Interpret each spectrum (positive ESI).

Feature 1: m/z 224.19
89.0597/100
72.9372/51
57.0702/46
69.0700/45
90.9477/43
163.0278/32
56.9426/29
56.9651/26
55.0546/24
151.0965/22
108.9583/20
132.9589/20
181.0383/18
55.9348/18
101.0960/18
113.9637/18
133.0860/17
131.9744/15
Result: No formula scored well. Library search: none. Observed at 32.6 min.

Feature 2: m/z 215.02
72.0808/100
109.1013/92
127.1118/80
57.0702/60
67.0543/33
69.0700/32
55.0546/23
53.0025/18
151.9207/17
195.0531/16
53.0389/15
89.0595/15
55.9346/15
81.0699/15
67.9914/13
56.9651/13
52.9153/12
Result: Low-mass fragments fit 89.0595 C4H9O2+, 67.0543 C5H7+, 55.0546 C4H7+, 53.0389 C4H5+. Commonly read as 89.0595 (polyethylene glycol unit), though other structures fit. No formula scored well. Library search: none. Observed at 32.6 min.

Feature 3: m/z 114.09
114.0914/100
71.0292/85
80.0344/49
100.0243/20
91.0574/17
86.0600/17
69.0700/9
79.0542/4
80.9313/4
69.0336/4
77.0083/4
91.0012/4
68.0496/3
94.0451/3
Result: Low-mass fragments fit 86.0600 C4H8NO+, 69.0700 C5H9+. No formula scored well. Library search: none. Observed at 32.6 min.

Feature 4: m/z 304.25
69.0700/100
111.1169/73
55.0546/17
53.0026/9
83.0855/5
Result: Low-mass fragments fit 111.1169 C8H15+, 69.0700 C5H9+, 55.0546 C4H7+. No formula scored well. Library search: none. Observed at 32.6 min.

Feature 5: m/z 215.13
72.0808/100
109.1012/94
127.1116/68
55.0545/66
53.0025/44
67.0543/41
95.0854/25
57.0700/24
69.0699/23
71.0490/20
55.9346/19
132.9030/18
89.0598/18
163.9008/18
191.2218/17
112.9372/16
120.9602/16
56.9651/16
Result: Low-mass fragments fit 109.1012 C8H13+, 95.0854 C7H11+, 72.0808 C4H10N+, 69.0699 C5H9+, 67.0543 C5H7+, 57.0700 C4H9+, 55.0545 C4H7+. No formula scored well. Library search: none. Observed at 32.6 min.

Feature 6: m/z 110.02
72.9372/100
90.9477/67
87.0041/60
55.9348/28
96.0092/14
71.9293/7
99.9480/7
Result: Reads as inorganic or metal-containing ion. Confidence 0.80. Observed at 32.6 min.

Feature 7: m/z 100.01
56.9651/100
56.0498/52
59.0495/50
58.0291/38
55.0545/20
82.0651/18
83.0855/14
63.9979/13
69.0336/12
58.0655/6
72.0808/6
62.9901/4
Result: No formula scored well. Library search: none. Observed at 32.6 min.

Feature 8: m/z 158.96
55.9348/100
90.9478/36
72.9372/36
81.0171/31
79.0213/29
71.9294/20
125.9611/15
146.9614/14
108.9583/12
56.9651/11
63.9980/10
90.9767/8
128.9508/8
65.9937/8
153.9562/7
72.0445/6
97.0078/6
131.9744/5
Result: Reads as inorganic or metal-containing ion. Confidence 0.80. Observed at 32.7 min.

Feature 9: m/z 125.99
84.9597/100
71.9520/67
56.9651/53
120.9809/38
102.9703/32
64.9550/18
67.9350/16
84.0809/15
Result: Reads as inorganic or metal-containing ion. Confidence 0.80. Observed at 32.7 min.

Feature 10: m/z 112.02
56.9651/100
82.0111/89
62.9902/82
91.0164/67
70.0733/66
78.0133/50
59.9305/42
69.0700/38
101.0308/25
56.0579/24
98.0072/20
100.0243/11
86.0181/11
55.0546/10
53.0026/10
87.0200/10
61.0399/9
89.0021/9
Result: No formula scored well. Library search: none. Observed at 32.7 min.

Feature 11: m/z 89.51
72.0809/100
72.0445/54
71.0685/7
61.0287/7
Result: No formula scored well. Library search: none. Observed at 32.7 min.

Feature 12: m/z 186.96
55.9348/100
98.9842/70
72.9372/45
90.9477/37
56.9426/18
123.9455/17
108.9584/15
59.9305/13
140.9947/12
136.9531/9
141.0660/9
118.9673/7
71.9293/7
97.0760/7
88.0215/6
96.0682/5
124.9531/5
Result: Reads as inorganic or metal-containing ion. Confidence 0.80. Observed at 32.7 min.

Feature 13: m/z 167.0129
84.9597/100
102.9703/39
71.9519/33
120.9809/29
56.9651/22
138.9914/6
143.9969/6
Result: Reads as calcium adduct ion (CaC5H7N2O2+). Confidence 0.75. Observed at 32.7 min.

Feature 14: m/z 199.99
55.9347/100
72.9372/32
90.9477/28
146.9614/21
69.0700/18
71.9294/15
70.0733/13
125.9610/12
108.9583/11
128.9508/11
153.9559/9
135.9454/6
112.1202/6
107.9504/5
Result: Reads as inorganic or metal-containing ion. Confidence 0.80. Observed at 32.7 min.

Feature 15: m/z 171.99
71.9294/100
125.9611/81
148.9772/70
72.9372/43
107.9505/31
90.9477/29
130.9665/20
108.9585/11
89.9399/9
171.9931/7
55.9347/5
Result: Reads as inorganic or metal-containing ion. Confidence 0.80. Observed at 32.8 min.

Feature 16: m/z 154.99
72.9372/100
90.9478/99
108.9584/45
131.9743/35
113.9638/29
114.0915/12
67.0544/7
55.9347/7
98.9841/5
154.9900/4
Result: Reads as inorganic or metal-containing ion. Confidence 0.80. Observed at 32.8 min.

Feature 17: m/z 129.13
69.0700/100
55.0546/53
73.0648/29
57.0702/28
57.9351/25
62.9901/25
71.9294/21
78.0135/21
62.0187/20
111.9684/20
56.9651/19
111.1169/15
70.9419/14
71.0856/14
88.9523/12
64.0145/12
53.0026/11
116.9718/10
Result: No formula scored well. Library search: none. Observed at 32.8 min.

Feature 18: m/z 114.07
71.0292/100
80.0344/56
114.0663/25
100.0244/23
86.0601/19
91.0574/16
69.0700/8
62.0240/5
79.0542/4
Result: No formula scored well. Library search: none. Observed at 32.9 min.

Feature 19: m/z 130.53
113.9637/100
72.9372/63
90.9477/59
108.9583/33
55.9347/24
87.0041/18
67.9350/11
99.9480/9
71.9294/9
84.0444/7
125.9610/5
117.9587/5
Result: Reads as inorganic or metal-containing ion. Confidence 0.80. Observed at 32.9 min.

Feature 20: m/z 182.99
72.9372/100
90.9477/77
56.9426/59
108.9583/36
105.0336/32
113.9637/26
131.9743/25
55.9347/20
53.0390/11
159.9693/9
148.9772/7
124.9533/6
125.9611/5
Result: Reads as inorganic or metal-containing ion. Confidence 0.80. Observed at 32.9 min.

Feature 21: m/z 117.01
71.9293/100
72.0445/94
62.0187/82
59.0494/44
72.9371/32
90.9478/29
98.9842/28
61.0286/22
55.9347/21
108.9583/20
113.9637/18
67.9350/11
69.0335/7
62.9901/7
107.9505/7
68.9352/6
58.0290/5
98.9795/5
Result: Low-mass fragments fit 69.0335 C4H5O+, 58.0290 C2H4NO+. No formula scored well. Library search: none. Observed at 32.9 min.

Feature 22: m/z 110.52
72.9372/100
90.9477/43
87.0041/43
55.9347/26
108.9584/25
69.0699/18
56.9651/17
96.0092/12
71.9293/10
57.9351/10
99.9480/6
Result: Reads as inorganic or metal-containing ion. Confidence 0.80. Observed at 33.0 min.

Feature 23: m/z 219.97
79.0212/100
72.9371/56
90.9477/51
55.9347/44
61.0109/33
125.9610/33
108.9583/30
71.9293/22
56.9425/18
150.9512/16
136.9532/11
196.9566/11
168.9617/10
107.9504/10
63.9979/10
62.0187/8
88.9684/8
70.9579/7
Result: Reads as inorganic or metal-containing ion. Confidence 0.80. Observed at 33.0 min.

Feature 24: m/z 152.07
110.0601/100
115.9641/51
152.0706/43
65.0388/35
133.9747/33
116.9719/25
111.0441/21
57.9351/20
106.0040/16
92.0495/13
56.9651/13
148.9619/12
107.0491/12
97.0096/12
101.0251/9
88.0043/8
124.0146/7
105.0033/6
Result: Low-mass fragments fit 111.0441 C6H7O2+, 110.0601 C6H8NO+, 107.0491 C7H7O+, 92.0495 C6H6N+, 65.0388 C5H5+. No formula scored well. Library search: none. Observed at 33.0 min.

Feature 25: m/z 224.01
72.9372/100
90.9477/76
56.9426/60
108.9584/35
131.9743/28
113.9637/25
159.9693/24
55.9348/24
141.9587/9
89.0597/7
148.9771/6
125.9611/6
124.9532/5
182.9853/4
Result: Reads as inorganic or metal-containing ion. Confidence 0.80. Observed at 33.0 min.

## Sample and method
MS platform: Q Exactive
Run type: standard
Method: MS/MS fragmentation, positive mode
Material: metabolite standard mixture 3 (sugars, organic acids, phosphates, nucleotides)
Title: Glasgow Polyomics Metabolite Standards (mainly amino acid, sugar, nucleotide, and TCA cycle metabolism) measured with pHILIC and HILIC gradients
